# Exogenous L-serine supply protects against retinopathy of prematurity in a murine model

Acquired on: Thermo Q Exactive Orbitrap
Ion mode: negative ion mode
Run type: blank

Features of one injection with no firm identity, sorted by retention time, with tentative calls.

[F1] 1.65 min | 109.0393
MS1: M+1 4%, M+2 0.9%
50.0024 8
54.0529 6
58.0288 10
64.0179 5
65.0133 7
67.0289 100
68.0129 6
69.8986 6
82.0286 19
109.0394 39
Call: Precursor loses HCN to 82.0286, C2H2O to 67.0289.

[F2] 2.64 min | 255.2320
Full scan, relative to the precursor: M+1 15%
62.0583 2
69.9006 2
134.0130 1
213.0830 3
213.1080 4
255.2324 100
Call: Tentative composition C16H31O2-.

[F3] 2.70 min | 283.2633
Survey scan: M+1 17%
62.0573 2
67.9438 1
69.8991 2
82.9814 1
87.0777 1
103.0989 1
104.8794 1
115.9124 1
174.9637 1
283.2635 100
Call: Tentative composition C18H35O2-.

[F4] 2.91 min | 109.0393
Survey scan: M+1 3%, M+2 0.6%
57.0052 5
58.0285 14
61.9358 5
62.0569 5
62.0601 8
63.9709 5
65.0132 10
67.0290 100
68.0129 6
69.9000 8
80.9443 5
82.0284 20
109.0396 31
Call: Precursor loses HCN to 82.0284, C2H2O to 67.0290.

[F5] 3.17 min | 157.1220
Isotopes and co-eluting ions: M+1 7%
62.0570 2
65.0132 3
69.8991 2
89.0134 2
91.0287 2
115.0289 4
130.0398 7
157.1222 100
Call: Likely formula C9H18O2 ([M-H]-, ion C9H17O2-).

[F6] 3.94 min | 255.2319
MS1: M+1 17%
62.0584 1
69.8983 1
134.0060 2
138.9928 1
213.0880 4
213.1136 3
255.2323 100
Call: Likely formula C16H32O2 ([M-H]-, ion C16H31O2-).

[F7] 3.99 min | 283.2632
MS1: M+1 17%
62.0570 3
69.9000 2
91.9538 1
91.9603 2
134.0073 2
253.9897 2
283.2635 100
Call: Tentative composition C18H35O2-.

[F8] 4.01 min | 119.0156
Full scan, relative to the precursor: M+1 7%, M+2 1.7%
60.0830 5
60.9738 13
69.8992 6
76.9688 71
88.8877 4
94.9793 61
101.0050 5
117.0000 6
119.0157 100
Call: Reads as inorganic or metal-containing ion. (p = 0.80)

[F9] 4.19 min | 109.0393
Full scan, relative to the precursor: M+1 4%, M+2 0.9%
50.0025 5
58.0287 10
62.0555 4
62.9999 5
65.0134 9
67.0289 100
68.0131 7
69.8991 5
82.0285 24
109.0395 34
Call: Precursor loses HCN to 82.0285, C2H2O to 67.0289.

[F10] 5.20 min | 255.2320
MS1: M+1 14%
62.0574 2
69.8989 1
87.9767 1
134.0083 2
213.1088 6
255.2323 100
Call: Ion formula C16H31O2-; adduct and structure open.

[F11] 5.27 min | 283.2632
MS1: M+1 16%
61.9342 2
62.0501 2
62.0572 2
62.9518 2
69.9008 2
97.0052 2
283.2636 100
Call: Tentative composition C18H35O2-.

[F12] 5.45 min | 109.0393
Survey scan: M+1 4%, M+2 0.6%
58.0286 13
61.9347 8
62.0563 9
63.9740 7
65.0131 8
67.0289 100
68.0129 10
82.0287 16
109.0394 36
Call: Precursor loses HCN to 82.0287, C2H2O to 67.0289.

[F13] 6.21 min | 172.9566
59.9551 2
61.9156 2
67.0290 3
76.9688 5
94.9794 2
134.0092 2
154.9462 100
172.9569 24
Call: Reads as inorganic or metal-containing ion. (p = 0.80)

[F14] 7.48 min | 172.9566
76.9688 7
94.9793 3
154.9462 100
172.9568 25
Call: Reads as inorganic or metal-containing ion. (p = 0.80)

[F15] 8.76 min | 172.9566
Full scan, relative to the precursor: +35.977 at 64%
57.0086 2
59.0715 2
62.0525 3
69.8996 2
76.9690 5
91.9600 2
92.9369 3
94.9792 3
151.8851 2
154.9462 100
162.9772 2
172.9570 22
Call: Reads as inorganic or metal-containing ion. (p = 0.80)

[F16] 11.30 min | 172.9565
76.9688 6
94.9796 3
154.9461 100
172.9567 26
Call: Reads as inorganic or metal-containing ion. (p = 0.80)
